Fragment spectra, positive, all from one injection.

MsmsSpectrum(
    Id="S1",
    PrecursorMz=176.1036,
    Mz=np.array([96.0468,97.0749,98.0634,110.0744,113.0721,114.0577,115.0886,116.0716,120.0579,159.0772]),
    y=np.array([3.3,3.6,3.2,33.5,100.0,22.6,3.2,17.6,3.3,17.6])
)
By mass alone: 159.0772 C6H11N2O3+, 116.0716 C5H10NO2+, 113.0721 C5H9N2O+. Elutes at 65 s.

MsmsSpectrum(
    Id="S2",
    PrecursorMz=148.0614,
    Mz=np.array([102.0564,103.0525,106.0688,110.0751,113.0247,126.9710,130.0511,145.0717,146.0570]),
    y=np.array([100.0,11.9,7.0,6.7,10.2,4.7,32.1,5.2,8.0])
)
Precursor loses H2O to 130.0511, H2O + NH3 to 113.0247, CH2O2 to 102.0564. By mass alone: 130.0511 C5H8NO3+, 102.0564 C4H8NO2+. Elutes at 68 s.

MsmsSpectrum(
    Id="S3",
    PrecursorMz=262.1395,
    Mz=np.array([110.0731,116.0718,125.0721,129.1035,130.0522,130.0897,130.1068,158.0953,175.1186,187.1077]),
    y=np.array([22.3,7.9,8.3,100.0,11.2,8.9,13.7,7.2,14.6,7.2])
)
By mass alone: 129.1035 C6H13N2O+, 125.0721 C6H9N2O+, 116.0718 C5H10NO2+. Elutes at 70 s.

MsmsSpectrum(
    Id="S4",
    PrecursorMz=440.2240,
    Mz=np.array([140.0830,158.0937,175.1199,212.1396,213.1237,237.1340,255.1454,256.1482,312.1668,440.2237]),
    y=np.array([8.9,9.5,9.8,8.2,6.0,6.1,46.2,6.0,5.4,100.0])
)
Not annotated. Elutes at 102 s.

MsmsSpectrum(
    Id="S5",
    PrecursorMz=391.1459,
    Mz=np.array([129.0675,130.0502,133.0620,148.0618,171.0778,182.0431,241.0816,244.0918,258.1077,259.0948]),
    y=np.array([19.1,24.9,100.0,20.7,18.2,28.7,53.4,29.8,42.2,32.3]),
    annotation=["C5H9N2O2+","C5H8NO3+","C4H9N2O3+","C5H10NO4+","C7H11N2O3+","","","","","C10H15N2O6+"]
)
Tentatively Glu-Glu-Asn, NC(=O)CC(NC(=O)C(CCC(=O)O)NC(=O)C(N)CCC(=O)O)C(=O)O or a related isomer (C14H22N4O9, [M+H]+). Estimated probability 0.51. Elutes at 105 s.

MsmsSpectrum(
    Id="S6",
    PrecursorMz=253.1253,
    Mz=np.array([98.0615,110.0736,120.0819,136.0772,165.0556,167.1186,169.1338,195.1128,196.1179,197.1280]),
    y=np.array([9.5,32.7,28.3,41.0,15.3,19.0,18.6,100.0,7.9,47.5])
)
No annotation. Elutes at 107 s.

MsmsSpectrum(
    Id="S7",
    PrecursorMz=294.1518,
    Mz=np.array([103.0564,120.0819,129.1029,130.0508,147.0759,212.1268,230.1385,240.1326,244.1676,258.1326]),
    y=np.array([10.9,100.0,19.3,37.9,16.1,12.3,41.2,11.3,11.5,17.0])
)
Precursor loses 2 H2O to 258.1326, CH2O2 + H2O to 230.1385. By mass alone: 120.0819 C8H10N+. Commonly read as 120.0819 (phenylalanine immonium), though other structures fit. Elutes at 112 s.

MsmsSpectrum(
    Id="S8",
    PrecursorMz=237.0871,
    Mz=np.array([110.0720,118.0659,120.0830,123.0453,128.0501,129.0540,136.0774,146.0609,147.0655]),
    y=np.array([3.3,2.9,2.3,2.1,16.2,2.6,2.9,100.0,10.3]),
    annotation=["","","","","C9H6N+","","","C9H8NO+ loss of C2H5NO3",""]
)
C11H13N2O4+; most likely C11H12N2O4 as [M+H]+. No structure assigned. Estimated probability 0.74. Elutes at 115 s.
Structure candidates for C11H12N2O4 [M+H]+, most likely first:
- 3-(3-hydroxy-2-oxo-2,3-dihydro-1H-indol-3-yl)-alanine, NC(CC1(O)C(=O)Nc2ccccc21)C(=O)O: 0.22
- Formylkynurenine, NC(CC(=O)c1ccccc1NC=O)C(=O)O: 0.11
- not listed: 0.67

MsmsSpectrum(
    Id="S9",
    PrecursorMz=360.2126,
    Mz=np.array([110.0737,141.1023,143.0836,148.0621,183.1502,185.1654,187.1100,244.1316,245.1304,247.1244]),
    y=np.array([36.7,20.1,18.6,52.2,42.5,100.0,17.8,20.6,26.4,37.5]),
    annotation=["","C7H13N2O+","","C5H10NO4+","C10H19N2O+","C10H21N2O+","C8H15N2O3+","C10H18N3O4+","C14H17N2O2+",""]
)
C16H30N3O6+; most likely C16H29N3O6 as [M+H]+. No structure assigned. A better scan would help confirm this. Estimated probability 0.71. Elutes at 169 s.

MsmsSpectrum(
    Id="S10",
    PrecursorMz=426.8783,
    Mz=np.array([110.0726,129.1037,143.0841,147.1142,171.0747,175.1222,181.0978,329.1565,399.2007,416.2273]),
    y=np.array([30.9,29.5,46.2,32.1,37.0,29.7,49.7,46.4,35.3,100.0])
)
By mass alone: 129.1037 C6H13N2O+. Elutes at 180 s.

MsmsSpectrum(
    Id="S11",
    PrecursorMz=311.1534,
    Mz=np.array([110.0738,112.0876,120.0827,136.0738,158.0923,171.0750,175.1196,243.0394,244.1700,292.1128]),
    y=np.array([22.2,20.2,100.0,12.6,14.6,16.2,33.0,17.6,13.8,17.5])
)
No confident match or formula. Elutes at 182 s.

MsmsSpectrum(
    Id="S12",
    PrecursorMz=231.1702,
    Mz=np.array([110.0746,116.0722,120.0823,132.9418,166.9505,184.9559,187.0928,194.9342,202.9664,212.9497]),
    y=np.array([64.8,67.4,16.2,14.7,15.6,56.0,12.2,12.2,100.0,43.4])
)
By mass alone: 116.0722 C5H10NO2+. Elutes at 196 s.

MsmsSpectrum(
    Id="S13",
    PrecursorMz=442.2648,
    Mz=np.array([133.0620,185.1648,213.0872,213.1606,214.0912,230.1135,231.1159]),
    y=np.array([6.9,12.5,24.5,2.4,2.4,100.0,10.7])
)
C20H36N5O6+; most likely C20H35N5O6 as [M+H]+. No structure assigned. Elutes at 200 s.

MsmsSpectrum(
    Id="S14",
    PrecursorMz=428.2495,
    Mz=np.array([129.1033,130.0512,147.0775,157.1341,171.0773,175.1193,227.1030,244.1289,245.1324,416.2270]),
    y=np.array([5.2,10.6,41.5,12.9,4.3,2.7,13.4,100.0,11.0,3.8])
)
C19H34N5O6+; most likely C19H33N5O6 as [M+H]+. No structure assigned. Elutes at 215 s.

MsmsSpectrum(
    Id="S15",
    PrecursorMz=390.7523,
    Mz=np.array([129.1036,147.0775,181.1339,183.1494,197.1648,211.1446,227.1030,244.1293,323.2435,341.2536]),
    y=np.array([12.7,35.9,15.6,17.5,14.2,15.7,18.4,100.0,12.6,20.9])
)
By mass alone: 147.0775 C5H11N2O3+, 129.1036 C6H13N2O+. Elutes at 241 s.

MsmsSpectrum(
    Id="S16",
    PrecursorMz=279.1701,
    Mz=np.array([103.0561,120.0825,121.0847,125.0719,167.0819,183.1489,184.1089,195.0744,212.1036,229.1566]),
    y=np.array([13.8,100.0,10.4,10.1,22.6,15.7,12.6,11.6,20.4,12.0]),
    annotation=["","C8H10N+","","C6H9N2O+","C8H11N2O2+","","","","","C11H21N2O3+ loss of C4H2"]
)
Tentatively 2-[[(2S)-2-amino-3-phenylpropanoyl]amino]hexanoic acid, CCCCC(NC(=O)C(N)Cc1ccccc1)C(=O)O or a related isomer (C15H22N2O3, [M+H]+). A better scan would help confirm this. Estimated probability 0.52. Elutes at 260 s.

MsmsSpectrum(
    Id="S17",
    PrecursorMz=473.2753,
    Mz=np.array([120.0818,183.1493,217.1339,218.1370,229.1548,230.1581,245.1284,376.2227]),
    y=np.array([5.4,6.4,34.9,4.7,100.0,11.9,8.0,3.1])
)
The ion is C25H37N4O5+. A better scan would help confirm this. Elutes at 285 s.

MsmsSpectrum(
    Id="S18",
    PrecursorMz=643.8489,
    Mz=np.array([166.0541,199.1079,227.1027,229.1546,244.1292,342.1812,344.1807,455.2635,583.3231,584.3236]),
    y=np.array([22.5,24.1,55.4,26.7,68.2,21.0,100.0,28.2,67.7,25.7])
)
No confident match or formula. Elutes at 300 s.

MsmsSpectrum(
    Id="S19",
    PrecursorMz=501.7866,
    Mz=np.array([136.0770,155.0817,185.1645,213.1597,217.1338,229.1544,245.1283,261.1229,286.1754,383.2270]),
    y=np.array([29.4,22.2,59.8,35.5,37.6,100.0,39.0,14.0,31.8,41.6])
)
By mass alone: 136.0770 C8H10NO+. Commonly read as 136.0770 (tyrosine immonium), though other structures fit. Elutes at 316 s.

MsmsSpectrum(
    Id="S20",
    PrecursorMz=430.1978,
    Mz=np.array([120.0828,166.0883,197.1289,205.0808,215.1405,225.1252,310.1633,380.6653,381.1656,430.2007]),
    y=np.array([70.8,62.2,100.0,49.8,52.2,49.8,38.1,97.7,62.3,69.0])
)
By mass alone: 166.0883 C9H12NO2+. Elutes at 331 s.

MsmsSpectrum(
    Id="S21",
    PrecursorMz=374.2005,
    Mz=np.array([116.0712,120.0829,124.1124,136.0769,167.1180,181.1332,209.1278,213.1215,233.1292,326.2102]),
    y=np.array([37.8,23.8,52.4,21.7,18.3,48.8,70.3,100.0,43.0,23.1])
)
By mass alone: 136.0769 C8H10NO+, 124.1124 C8H14N+, 116.0712 C5H10NO2+. Commonly read as 136.0769 (tyrosine immonium), though other structures fit. Elutes at 362 s.

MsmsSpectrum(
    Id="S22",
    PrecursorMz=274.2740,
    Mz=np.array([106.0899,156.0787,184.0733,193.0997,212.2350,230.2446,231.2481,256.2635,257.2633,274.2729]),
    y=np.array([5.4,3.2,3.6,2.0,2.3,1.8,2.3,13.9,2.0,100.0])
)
Unknown. Elutes at 372 s.

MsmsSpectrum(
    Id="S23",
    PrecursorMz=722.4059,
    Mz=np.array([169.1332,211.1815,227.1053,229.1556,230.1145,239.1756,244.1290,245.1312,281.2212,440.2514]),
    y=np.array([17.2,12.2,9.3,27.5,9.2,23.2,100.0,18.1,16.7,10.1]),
    annotation=["","C12H23N2O+","","C11H21N2O3+","C9H16N3O4+","","C8H16N6O3+•","","C11H29N4O4+",""]
)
C34H56N7O10+; most likely C34H55N7O10 as [M+H]+. No structure assigned. Estimated probability 0.79. Elutes at 375 s.

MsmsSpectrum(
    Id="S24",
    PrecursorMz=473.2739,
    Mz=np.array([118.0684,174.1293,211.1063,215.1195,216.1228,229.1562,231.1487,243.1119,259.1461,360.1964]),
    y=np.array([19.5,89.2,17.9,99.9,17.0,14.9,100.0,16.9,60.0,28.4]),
    annotation=["","C12H16N+","C5H15N4O5+","C13H15N2O+","","C11H21N2O3+","","","C15H19N2O2+",""]
)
Ion formula probably C25H37N4O5+. A better scan would help confirm this. Estimated probability 0.68. Elutes at 379 s.

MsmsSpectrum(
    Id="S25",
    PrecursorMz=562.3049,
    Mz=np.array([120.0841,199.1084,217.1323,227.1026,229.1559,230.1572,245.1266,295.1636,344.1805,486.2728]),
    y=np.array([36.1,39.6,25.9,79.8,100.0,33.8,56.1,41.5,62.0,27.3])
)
Unassigned. Elutes at 450 s.

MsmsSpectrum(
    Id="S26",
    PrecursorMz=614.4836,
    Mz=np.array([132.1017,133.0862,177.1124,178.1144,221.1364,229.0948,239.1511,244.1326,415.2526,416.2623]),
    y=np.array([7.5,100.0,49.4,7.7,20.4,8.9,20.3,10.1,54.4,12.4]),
    annotation=["","C6H13O3+","C8H17O4+","","","C7H17O8+","C10H23O6+","","",""]
)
C31H68NO10+; most likely C31H64O10 as [M+NH4]+. No structure assigned. Estimated probability 0.75. Elutes at 565 s.
Structure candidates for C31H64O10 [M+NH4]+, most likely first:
- CCCCCCCCCCCCCOCCOCCOCCOCCOCCOCCOCCOCCOCCO: 0.21
- CC(C)CCCCCCCCCCOCCOCCOCCOCCOCCOCCOCCOCCOCCO: 0.03
- not listed: 0.76

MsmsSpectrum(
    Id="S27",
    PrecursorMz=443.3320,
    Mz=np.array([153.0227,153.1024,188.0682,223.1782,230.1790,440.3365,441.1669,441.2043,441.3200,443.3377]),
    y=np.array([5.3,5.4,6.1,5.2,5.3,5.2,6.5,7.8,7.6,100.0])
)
Ion formula probably C23H48NaO6+. This ion alone may not settle the call. Elutes at 582 s.

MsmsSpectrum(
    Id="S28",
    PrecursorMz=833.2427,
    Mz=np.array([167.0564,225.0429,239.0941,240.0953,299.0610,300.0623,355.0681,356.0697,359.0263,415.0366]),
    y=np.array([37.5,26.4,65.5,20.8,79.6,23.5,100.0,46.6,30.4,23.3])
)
Likely siloxane background ion. Estimated probability 0.95. Elutes at 684 s.

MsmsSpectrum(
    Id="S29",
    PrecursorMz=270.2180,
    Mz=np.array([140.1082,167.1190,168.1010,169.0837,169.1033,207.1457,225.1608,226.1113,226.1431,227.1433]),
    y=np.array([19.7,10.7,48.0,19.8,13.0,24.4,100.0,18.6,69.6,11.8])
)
Ion formula probably C14H28N3O2+. A better scan would help confirm this. Elutes at 752 s.

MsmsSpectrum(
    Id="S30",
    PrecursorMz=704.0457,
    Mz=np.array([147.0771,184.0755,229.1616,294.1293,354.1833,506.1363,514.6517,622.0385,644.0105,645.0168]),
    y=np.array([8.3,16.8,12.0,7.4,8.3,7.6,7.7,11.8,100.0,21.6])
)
By mass alone: 147.0771 C5H11N2O3+. Elutes at 799 s.

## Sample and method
Species: Cutibacterium acnes
MS platform: maXis
Sample: strain: KPA171202; method: C18 reversed phase, ESI positive, maXis Q-TOF; medium: BHI liquid medium; material: culture supernatant XAD16 extract; setting: anaerobic culture; treatment: monoculture
Title: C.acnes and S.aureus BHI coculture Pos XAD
